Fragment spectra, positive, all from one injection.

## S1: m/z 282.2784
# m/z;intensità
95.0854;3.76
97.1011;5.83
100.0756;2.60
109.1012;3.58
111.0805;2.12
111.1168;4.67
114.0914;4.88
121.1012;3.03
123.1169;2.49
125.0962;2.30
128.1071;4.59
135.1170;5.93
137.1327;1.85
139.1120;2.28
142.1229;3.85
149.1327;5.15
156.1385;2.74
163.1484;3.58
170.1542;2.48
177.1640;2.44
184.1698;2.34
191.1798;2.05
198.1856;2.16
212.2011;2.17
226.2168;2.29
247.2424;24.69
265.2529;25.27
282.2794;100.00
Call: A weak lead: FA 18:1 amide, C18H35NO, [M+H]+. Observed at 30.7 min.
Peak assignments: m/z 95.0854 C7H11+ | m/z 97.1011 C7H13+ | m/z 100.0756 C5H10NO+ | m/z 109.1012 C8H13+ | m/z 111.0805 C7H11O+ | m/z 111.1168 C8H15+ | m/z 114.0914 C6H12NO+ | m/z 121.1012 C9H13+ | m/z 123.1169 C9H15+ | m/z 125.0962 C8H13O+ | m/z 128.1071 C7H14NO+ | m/z 135.1170 C10H15+ | m/z 137.1327 C10H17+ | m/z 139.1120 C9H15O+ | m/z 142.1229 C8H16NO+ | m/z 149.1327 C11H17+ | m/z 156.1385 C9H18NO+ | m/z 170.1542 C10H20NO+ | m/z 184.1698 C11H22NO+ (C7H14 lost) | m/z 198.1856 C12H24NO+ (C6H12 lost) | m/z 212.2011 C13H26NO+ (C5H10 lost) | m/z 226.2168 C14H28NO+ (C4H8 lost) | m/z 247.2424 C18H31+ (H2O + NH3 lost) | m/z 265.2529 C18H33O+ (NH3 lost) | m/z 282.2794 C18H36NO+ (precursor)

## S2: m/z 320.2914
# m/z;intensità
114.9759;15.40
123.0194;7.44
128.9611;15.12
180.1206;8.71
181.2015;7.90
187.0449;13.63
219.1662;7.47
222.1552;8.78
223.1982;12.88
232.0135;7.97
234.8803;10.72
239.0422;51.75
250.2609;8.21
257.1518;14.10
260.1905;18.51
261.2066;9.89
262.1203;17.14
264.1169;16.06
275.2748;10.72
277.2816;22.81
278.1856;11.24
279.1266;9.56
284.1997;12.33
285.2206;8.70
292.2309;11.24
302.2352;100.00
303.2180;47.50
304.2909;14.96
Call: Tentative composition C19H39NNaO+. This ion alone may not settle the call. Some main peaks are unassigned, so the spectrum may be mixed. Observed at 30.8 min.

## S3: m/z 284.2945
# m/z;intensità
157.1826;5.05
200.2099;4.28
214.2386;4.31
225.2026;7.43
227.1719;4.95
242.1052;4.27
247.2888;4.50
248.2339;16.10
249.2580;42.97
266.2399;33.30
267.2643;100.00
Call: Tentative composition C18H38NO+. Observed at 32.0 min.

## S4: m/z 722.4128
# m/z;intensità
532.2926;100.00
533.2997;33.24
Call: Tentatively Antioxidant TH-1790, Cc1cc(C(C)(C)C)c(O)c(C)c1Cn1c(=O)n(Cc2c(C)cc(C(C)(C)C)c(O)c2C)c(=O)n(Cc2c(C)cc(C(C)(C)C)c(O)c2C)c1=O (C42H57N3O6, [M+Na]+). Class: Benzene and substituted derivatives. This scan alone may not settle the call. Observed at 30.6 min.
Peak assignments: m/z 532.2926 C33H39N3NaO2+
Possible structures for C42H57N3O6 [M+Na]+ (probability): Antioxidant TH-1790, Cc1cc(C(C)(C)C)c(O)c(C)c1Cn1c(=O)n(Cc2c(C)cc(C(C)(C)C)c(O)c2C)c(=O)n(Cc2c(C)cc(C(C)(C)C)c(O)c2C)c1=O: 0.53 | CCc1cc(Cn2c(=O)n(Cc3cc(CC)c(O)c(C(C)(C)C)c3)c(=O)n(Cc3cc(CC)c(O)c(C(C)(C)C)c3)c2=O)cc(C(C)(C)C)c1O: 0.03 | CC(C)c1cc(Cn2c(=O)n(Cc3cc(C(C)C)c(O)c(C(C)C)c3)c(=O)n(Cc3cc(C(C)C)c(O)c(C(C)C)c3)c2=O)cc(C(C)C)c1O: 0.03 | not listed: 0.41

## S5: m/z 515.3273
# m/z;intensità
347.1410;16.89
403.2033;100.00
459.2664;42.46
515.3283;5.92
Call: C31H48O4P+; most likely C31H47O4P as [M+H]+. No structure assigned. Observed at 31.6 min.
Peak assignments: m/z 347.1410 C19H24O4P+ | m/z 403.2033 C23H32O4P+ | m/z 459.2664 C27H40O4P+ (C4H8 lost) | m/z 515.3283 C31H48O4P+ (precursor)

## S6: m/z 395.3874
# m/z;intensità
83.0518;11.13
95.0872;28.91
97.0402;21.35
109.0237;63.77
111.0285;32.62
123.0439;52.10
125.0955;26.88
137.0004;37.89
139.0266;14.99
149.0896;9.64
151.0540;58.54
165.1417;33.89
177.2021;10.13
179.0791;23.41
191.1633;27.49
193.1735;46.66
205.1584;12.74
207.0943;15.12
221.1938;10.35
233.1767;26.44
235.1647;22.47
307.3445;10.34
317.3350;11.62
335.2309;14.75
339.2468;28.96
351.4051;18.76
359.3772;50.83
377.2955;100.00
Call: Composition C26H51O2+; not identified further. This scan alone may not settle the call. Some main peaks are unassigned, so the spectrum may be mixed. Observed at 30.7 min.

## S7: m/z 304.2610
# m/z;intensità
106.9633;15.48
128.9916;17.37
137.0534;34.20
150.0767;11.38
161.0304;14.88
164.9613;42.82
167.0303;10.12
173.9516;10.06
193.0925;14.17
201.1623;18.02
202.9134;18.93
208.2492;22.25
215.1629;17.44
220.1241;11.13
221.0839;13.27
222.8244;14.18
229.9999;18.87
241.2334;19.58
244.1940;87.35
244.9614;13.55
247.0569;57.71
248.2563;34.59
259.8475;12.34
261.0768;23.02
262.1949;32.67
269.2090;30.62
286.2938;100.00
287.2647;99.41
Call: Tentative composition C18H35NNaO+. This ion alone may not settle the call. Some main peaks are unassigned, so the spectrum may be mixed. Observed at 31.1 min.

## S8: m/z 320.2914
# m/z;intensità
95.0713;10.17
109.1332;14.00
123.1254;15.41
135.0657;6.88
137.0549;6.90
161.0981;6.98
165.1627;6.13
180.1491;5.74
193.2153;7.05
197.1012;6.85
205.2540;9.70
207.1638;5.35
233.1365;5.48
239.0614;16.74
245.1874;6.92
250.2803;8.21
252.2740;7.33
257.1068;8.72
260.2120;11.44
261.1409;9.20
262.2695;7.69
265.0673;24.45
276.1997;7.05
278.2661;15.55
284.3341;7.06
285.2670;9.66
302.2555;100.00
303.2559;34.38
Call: Tentative composition C19H39NNaO+. This ion alone may not settle the call. Observed at 31.9 min.

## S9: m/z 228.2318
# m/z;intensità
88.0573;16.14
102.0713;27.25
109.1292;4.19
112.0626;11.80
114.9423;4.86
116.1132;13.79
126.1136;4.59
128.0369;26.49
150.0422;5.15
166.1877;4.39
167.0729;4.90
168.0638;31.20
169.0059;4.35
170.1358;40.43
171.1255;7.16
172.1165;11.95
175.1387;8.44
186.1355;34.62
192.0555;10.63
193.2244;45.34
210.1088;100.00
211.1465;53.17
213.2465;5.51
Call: Tentative composition C14H30NO+. Some main peaks are unassigned, so the spectrum may be mixed. Observed at 31.6 min.

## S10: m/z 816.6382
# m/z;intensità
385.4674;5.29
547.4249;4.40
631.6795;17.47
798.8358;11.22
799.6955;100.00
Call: Composition C42H90NO13+; not identified further. This scan alone may not settle the call. Some main peaks are unassigned, so the spectrum may be mixed. Observed at 31.2 min.

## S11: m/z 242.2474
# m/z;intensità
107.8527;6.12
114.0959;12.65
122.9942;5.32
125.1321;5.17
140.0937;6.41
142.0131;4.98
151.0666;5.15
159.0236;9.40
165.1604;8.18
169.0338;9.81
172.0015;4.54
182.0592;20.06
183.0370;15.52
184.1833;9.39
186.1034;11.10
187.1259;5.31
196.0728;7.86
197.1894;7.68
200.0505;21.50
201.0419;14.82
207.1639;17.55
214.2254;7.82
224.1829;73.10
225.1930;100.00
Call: Tentative composition C15H32NO+. This scan alone may not settle the call. Some main peaks are unassigned, so the spectrum may be mixed. Observed at 30.9 min.

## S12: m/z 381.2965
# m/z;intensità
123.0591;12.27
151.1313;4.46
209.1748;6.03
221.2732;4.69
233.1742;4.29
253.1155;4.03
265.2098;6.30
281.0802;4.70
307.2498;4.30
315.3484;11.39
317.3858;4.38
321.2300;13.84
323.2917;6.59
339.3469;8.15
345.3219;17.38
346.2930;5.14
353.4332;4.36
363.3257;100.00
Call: Tentative composition C21H42NaO4+. This ion alone may not settle the call. Some main peaks are unassigned, so the spectrum may be mixed. Observed at 30.9 min.

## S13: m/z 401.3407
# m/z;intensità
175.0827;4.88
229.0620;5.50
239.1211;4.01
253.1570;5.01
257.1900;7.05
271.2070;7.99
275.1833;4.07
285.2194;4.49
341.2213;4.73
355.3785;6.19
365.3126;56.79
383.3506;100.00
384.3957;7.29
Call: Tentative composition C27H45O2+. This scan alone may not settle the call. Some main peaks are unassigned, so the spectrum may be mixed. Observed at 31.3 min.

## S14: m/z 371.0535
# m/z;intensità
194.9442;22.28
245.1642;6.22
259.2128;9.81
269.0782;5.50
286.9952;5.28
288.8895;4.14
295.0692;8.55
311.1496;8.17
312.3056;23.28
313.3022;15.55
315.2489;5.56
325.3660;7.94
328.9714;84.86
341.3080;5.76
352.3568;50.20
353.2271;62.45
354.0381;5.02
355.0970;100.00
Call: Likely metal adduct ion. This scan alone may not settle the call. Observed at 30.7 min.

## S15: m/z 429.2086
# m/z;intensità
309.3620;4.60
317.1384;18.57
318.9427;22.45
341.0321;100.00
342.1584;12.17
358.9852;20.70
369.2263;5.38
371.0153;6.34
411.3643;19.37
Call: Tentative composition C20H38NaO4S2+. This ion alone may not settle the call. Observed at 31.0 min.

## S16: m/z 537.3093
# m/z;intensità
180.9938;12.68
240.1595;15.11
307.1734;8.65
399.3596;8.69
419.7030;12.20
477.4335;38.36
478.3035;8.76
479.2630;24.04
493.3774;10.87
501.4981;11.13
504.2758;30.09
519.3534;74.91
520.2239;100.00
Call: Tentative composition C31H47NaO4P+. This ion alone may not settle the call. Observed at 31.8 min.

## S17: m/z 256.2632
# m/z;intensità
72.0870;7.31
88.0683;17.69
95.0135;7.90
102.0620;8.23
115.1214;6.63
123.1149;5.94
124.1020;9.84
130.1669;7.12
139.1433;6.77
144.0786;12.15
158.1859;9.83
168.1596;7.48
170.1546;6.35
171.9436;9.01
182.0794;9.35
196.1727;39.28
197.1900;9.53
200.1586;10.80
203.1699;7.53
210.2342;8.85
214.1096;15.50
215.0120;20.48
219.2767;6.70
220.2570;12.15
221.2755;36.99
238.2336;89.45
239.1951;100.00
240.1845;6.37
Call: Tentative composition C16H34NO+. This scan alone may not settle the call. Some main peaks are unassigned, so the spectrum may be mixed. Observed at 31.8 min.

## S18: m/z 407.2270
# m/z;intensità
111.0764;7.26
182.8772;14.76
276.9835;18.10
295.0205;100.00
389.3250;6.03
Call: Composition C20H39O4S2+; not identified further. This scan alone may not settle the call. Some main peaks are unassigned, so the spectrum may be mixed. Observed at 30.9 min.

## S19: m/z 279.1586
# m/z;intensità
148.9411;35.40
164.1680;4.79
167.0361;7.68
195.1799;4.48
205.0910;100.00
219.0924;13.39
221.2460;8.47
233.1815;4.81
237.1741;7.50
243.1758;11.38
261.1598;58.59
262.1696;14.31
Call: Composition C16H23O4+; not identified further. This scan alone may not settle the call. Some main peaks are unassigned, so the spectrum may be mixed. Observed at 31.1 min.

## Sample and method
Source: Homo sapiens
MS platform: LTQ Orbitrap Velos
Sample: treatment: MERS-CoV expressing RFP infection; time: 24 hours; material: Calu-3 2B4 cells; method: lipidomics, positive mode
Study: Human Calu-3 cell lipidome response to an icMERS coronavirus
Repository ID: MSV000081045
